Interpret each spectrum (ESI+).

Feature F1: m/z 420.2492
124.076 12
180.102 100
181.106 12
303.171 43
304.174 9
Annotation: Ion formula probably C22H34N3O5+. This scan alone may not settle the call. tR 3.1 min.
Assigned peaks: 124.076 C7H10NO+ | 180.102 C10H14NO2+ | 303.171 C17H23N2O3+

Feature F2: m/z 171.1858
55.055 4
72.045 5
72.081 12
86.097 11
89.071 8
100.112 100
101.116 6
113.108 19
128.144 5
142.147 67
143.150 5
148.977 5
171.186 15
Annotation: Likely formula C10H22N2 ([M+H]+, ion C10H23N2+). tR 3.1 min.
Assigned peaks: 55.055 C4H7+ | 72.081 C4H10N+ | 86.097 C5H12N+ | 100.112 C6H14N+ | 113.108 C6H13N2+ | 128.144 C8H18N+ | 171.186 precursor
Ranked candidates for C10H22N2 [M+H]+: N,N,N',N'-tetraethylethene-1,2-diamine, CCN(C=CN(CC)CC)CC, p=0.17 | not listed, p=0.83

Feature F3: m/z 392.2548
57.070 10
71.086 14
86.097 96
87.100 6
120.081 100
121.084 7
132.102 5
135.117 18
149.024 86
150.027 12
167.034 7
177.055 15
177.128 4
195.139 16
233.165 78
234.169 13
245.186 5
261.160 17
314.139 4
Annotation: Likely formula C21H33N3O4 ([M+H]+, ion C21H34N3O4+). Likely class: Polypeptides. tR 3.1 min.
Assigned peaks: 57.070 C4H9+ | 71.086 C5H11+ | 86.097 C5H12N+ | 120.081 C8H10N+ | 132.102 C6H14NO2+ | 135.117 C10H15+ | 149.024 C8H5O3+ | 167.034 C8H7O4+ | 177.055 C10H9O3+ | 177.128 C12H17O+ | 195.139 C12H19O2+ | 233.165 C14H21N2O+ | 245.186 C12H25N2O3+ | 261.160 C15H21N2O2+
Ranked candidates for C21H33N3O4 [M+H]+: Phe-Leu-Ile, CCC(C)C(NC(=O)C(CC(C)C)NC(=O)C(N)Cc1ccccc1)C(=O)O, p=0.04 | Phe-Ile-Leu, CCC(C)C(NC(=O)C(N)Cc1ccccc1)C(=O)NC(CC(C)C)C(=O)O, p=0.04 | Ile-Phe-Ile, CCC(C)C(N)C(=O)NC(Cc1ccccc1)C(=O)NC(C(=O)O)C(C)CC, p=0.04 | Leu-Phe-Leu, CC(C)CC(N)C(=O)NC(Cc1ccccc1)C(=O)NC(CC(C)C)C(=O)O, p=0.04 | not listed, p=0.84

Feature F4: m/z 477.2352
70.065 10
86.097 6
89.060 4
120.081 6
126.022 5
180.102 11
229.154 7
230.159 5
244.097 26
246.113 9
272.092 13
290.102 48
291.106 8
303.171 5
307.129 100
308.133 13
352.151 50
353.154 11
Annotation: Fragments with one fitting formula: 120.081 C8H10N+, 86.097 C5H12N+, 70.065 C4H8N+. Ranked ion formulas (unconfirmed): C23H33N4O7+ 0.08. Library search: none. tR 3.1 min.

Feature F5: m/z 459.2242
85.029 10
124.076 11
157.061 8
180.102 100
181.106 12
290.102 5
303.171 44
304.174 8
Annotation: Ranked ion formulas (unconfirmed): C23H31N4O6+ 0.55. If right, neutral C23H30N4O6, [M+H]+. If C23H31N4O6+: peaks explained: 303.171 C17H23N2O3+, 290.102 C15H16NO5+, 180.102 C10H14NO2+, 157.061 C6H9N2O3+, 124.076 C7H10NO+, 85.029 C4H5O2+. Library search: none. tR 3.1 min.

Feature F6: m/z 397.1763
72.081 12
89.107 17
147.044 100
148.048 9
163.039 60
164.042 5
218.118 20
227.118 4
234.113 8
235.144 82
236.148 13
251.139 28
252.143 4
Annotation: [M+H]+ of C22H24N2O5, probably O=C(C=Cc1ccc(O)cc1)NCCCCNC(=O)C=Cc1ccc(O)c(O)c1. Likely class: Cinnamic acids and derivatives. tR 3.1 min.
Assigned peaks: 72.081 C4H10N+ | 89.107 C4H13N2+ | 147.044 C9H7O2+ coumaroyl acylium | 163.039 C9H7O3+ caffeoyl acylium | 218.118 C13H16NO2+ | 227.118 C14H15N2O+ | 234.113 C13H16NO3+ | 235.144 C13H19N2O2+ | 251.139 C13H19N2O3+
Ranked candidates for C22H24N2O5 [M+H]+: O=C(C=Cc1ccc(O)cc1)NCCCCNC(=O)C=Cc1ccc(O)c(O)c1, p=0.74 | not listed, p=0.26

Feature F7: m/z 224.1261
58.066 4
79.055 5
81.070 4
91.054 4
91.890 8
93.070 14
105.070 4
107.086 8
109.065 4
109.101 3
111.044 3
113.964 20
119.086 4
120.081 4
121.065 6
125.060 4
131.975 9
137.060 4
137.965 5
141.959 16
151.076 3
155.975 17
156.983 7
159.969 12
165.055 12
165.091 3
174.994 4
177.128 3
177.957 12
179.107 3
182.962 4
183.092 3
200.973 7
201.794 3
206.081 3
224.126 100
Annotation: Reads as inorganic or metal-containing ion. This scan alone may not settle the call. tR 3.2 min.

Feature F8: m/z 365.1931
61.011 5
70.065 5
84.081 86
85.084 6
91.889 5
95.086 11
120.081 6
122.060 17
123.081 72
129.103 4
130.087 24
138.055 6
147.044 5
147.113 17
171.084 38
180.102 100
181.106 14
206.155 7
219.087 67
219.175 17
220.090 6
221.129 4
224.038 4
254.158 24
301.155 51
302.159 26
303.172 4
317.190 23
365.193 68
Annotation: Mass differences fit CH4S to 317.190. Fragments with one fitting formula: 147.113 C6H15N2O2+, 138.055 C7H8NO2+, 130.087 C6H12NO2+, 123.081 C8H11O+, 122.060 C7H8NO+, 120.081 C8H10N+, 95.086 C7H11+, 84.081 C5H10N+, 70.065 C4H8N+. Often a marker: 84.081 (lysine or pipecolate immonium); isomers are possible. Formula: undetermined. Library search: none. tR 3.2 min.

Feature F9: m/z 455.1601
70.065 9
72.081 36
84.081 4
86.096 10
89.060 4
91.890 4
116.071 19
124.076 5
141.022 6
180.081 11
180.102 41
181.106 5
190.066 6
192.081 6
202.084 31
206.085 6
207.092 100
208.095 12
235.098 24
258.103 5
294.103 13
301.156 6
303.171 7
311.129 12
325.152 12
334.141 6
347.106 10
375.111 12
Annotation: Ion formula probably C22H24ClN6O3+. tR 3.2 min.
Assigned peaks: 70.065 C4H8N+ | 72.081 C4H10N+ | 84.081 C5H10N+ | 86.096 C5H12N+ | 116.071 C5H10NO2+ | 124.076 C7H10NO+ | 141.022 C6H6ClN2+ | 180.081 C13H10N+ | 190.066 C14H8N+ | 192.081 C14H10N+ | 207.092 C14H11N2+ | 235.098 C14H11N4+ | 258.103 C17H12N3+ | 294.103 C20H12N3+ | 301.156 C17H21N2O3+ | 347.106 C20H16ClN4+ | 375.111 C17H18ClN5O3+•

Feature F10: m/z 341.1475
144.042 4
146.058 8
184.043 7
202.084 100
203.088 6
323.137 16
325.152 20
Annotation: Likely formula C17H22N2O4 ([M+Na]+, ion C17H22N2NaO4+). This ion alone may not settle the call. tR 3.2 min.
Assigned peaks: 144.042 C7H7NNaO+ | 146.058 C7H9NNaO+ | 202.084 C10H13NNaO2+ | 323.137 C17H20N2NaO3+

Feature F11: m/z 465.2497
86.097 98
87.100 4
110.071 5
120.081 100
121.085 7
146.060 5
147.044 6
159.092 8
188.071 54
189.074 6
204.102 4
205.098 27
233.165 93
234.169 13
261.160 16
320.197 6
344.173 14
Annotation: Likely formula C26H32N4O4 ([M+H]+, ion C26H33N4O4+). tR 3.2 min.
Assigned peaks: 86.097 C5H12N+ | 110.071 C5H8N3+ | 120.081 C8H10N+ | 146.060 C9H8NO+ | 147.044 C9H7O2+ | 159.092 C10H11N2+ | 188.071 C11H10NO2+ | 204.102 C12H14NO2+ | 205.098 C11H13N2O2+ | 233.165 C14H21N2O+ | 261.160 C15H21N2O2+ | 320.197 C17H26N3O3+ | 344.173 C19H24N2O4+•
Ranked candidates for C26H32N4O4 [M+H]+: CCC(C)C(NC(=O)C(N)Cc1ccccc1)C(=O)NC(Cc1c[nH]c2ccccc12)C(=O)O, p=0.30 | CCC(C)C(N)C(=O)NC(Cc1ccccc1)C(=O)NC(Cc1c[nH]c2ccccc12)C(=O)O, p=0.05 | not listed, p=0.65

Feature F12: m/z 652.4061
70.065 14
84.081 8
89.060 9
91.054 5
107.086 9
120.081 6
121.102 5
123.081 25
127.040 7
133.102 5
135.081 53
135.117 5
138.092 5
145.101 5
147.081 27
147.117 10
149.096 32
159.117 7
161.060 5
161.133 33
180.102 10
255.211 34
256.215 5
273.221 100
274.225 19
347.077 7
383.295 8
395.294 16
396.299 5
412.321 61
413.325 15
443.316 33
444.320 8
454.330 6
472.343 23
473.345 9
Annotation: Mass differences fit C6H12O6 to 472.343. Fragments with one fitting formula: 161.133 C12H17+, 159.117 C12H15+, 149.096 C10H13O+, 147.117 C11H15+, 138.092 C8H12NO+, 135.117 C10H15+, 135.081 C9H11O+, 127.040 C6H7O3+, 123.081 C8H11O+, 120.081 C8H10N+, 107.086 C8H11+, 89.060 C4H9O2+, 84.081 C5H10N+, 70.065 C4H8N+. Formula: undetermined. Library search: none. tR 3.2 min.

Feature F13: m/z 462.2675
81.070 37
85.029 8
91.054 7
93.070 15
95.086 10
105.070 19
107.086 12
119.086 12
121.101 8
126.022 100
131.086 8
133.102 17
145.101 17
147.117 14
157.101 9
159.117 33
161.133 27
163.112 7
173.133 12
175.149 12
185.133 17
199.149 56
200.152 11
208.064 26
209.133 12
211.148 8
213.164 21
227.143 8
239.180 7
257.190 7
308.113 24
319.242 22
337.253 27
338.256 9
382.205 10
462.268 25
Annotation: Ion formula probably C26H40NO4S+. tR 3.3 min.
Assigned peaks: 81.070 C6H9+ | 85.029 C4H5O2+ | 91.054 C7H7+ | 93.070 C7H9+ | 95.086 C7H11+ | 105.070 C8H9+ | 107.086 C8H11+ | 119.086 C9H11+ | 121.101 C9H13+ | 126.022 C2H8NO3S+ | 131.086 C10H11+ | 133.102 C10H13+ | 145.101 C11H13+ | 147.117 C11H15+ | 157.101 C12H13+ | 159.117 C12H15+ | 161.133 C12H17+ | 163.112 C11H15O+ | 173.133 C13H17+ | 175.149 C13H19+ | 185.133 C14H17+ | 199.149 C15H19+ | 208.064 C7H14NO4S+ | 209.133 C16H17+ | 211.148 C16H19+ | 213.164 C16H21+ | 227.143 C16H19O+ | 239.180 C18H23+ | 257.190 C18H25O+ | 319.242 C24H31+ | 337.253 C24H33O+ | 382.205 C20H32NO4S+ | 462.268 precursor

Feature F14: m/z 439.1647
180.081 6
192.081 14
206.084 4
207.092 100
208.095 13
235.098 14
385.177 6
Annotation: Tentatively CC(O)CCc1nc(Cl)c(CO)n1Cc1ccc(-c2ccccc2-c2nn[nH]n2)cc1 or a related isomer (C22H23ClN6O2, [M+H]+). tR 3.3 min.
Assigned peaks: 180.081 C13H10N+ | 192.081 C14H10N+ | 207.092 C14H11N2+ | 235.098 C14H11N4+ | 385.177 C22H21N6O+
Ranked candidates for C22H23ClN6O2 [M+H]+: CC(O)CCc1nc(Cl)c(CO)n1Cc1ccc(-c2ccccc2-c2nn[nH]n2)cc1, p=0.41 | CCCC(O)c1nc(Cl)c(CO)n1Cc1ccc(-c2ccccc2-c2nn[nH]n2)cc1, p=0.06 | not listed, p=0.53

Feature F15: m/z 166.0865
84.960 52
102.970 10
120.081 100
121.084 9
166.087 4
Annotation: [M+H]+ of C9H11NO2, probably Phenylalanine, NC(Cc1ccccc1)C(=O)O. tR 3.3 min.
Assigned peaks: 120.081 C8H10N+ phenylalanine immonium | 166.087 precursor
Ranked candidates for C9H11NO2 [M+H]+: Phenylalanine, NC(Cc1ccccc1)C(=O)O, p=0.83 | not listed, p=0.17

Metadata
Source: Homo sapiens
MS platform: Q Exactive
Preparation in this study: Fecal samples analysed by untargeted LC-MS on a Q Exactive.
Material: feces
Clinical group: inflammatory bowel disease
Title: IBD Stool Samples Metabolomics
